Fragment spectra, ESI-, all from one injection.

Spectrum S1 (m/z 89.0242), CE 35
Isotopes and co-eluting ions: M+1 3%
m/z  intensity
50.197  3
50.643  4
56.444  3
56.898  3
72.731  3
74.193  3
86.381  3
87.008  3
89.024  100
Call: Ion formula C3H5O3-; adduct and structure open. A better scan would help confirm this. Retention time: 28 s.

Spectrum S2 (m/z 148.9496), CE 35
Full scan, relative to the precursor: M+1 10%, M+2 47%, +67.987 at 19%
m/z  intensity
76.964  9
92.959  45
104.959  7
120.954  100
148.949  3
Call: Likely inorganic or metal-containing ion. Estimated probability 0.80. Retention time: 30 s.

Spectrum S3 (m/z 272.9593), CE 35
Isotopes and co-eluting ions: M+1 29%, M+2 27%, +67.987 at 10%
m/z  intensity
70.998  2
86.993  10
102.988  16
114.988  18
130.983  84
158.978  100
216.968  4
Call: Likely inorganic or metal-containing ion. Estimated probability 0.80. Retention time: 30 s.

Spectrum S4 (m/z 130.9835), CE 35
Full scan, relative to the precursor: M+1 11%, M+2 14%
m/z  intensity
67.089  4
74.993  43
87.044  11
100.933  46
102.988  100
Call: Neutral losses: CO to 102.988. Retention time: 30 s.

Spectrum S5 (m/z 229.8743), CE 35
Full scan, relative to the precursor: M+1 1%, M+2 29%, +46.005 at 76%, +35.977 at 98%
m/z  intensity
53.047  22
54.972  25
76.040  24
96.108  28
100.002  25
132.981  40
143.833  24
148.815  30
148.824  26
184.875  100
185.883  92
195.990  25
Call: Likely inorganic or metal-containing ion. Estimated probability 0.65. Retention time: 29 s.

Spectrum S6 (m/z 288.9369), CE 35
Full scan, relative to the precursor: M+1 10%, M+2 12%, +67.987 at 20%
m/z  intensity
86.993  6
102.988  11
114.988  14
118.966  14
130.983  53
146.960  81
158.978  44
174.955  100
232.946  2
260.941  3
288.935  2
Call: Likely inorganic or metal-containing ion. Estimated probability 0.80. Retention time: 30 s.

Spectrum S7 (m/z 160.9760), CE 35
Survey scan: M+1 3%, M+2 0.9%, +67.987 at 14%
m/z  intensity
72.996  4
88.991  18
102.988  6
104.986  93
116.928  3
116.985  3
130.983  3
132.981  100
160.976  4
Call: Likely inorganic or metal-containing ion. Estimated probability 0.80. Retention time: 29 s.

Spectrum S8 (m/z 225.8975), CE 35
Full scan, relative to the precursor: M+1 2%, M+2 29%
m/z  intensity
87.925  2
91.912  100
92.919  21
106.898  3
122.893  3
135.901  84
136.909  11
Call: Likely inorganic or metal-containing ion. Estimated probability 0.80. Retention time: 30 s.

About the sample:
Organism: Homo sapiens
Instrument: Thermo Fusion Tribrid Orbitrap
Preparation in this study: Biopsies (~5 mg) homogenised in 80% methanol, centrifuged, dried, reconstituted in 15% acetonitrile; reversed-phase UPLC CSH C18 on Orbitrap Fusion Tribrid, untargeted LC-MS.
Run details: treatment: before FMT-AID; clinical group: ulcerative colitis; material: colon biopsy; chromatography: Reversed phase; ACQUITY UPLC CSH C18 (100 x 1 mm, 1.7 um); sample source: Biopsy
Data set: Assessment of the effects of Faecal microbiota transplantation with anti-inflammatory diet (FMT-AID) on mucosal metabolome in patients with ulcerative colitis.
